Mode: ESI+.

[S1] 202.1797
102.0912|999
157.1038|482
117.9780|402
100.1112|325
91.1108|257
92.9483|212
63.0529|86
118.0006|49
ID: Composition C11H24NO2+; not identified further. Much of the strong signal is not assigned to this ion. RT 1296 s.

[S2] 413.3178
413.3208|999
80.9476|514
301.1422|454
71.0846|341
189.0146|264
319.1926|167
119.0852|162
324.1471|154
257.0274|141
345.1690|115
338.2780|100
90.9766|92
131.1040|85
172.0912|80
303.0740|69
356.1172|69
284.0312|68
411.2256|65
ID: Fragments with one fitting formula: 119.0852 C9H11+, 71.0846 C5H11+. RT 1290 s.

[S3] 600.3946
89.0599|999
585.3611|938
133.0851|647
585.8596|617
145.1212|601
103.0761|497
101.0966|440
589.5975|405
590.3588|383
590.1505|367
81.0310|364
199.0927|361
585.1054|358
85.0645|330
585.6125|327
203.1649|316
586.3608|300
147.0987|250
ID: Ion formula probably C28H58NO12+. RT 1293 s.

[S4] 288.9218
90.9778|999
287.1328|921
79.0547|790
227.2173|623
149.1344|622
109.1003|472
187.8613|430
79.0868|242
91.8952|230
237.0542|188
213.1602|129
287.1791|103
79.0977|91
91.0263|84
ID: Fragments with one fitting formula: 79.0547 C6H7+. RT 1309 s.

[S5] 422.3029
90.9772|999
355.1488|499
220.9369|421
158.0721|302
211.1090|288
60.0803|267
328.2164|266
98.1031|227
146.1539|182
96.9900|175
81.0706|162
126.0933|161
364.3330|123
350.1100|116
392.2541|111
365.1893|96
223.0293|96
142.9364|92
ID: Fragments with one fitting formula: 146.1539 C8H20NO+, 81.0706 C6H9+, 60.0803 C3H10N+. RT 1312 s.

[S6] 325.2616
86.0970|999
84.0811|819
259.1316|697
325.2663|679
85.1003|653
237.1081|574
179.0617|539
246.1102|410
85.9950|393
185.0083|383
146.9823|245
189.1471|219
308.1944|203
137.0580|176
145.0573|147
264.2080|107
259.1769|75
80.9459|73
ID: Fragments with one fitting formula: 86.0970 C5H12N+, 85.1003 C6H13+, 84.0811 C5H10N+. RT 1294 s.

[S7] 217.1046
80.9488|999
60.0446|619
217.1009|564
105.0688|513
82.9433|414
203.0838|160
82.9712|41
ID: Fragments with one fitting formula: 105.0688 C8H9+, 60.0446 C2H6NO+. RT 1306 s.

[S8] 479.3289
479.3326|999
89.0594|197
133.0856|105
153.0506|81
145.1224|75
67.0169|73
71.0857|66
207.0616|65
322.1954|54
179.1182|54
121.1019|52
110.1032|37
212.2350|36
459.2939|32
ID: Fragments with one fitting formula: 145.1224 C8H17O2+, 89.0594 C4H9O2+, 71.0857 C5H11+. RT 1293 s.

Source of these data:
Species: Homo sapiens
MS platform: 6540 Q-TOF LC/MS
Time: 16 h
Treatment: unstimulated control
Material: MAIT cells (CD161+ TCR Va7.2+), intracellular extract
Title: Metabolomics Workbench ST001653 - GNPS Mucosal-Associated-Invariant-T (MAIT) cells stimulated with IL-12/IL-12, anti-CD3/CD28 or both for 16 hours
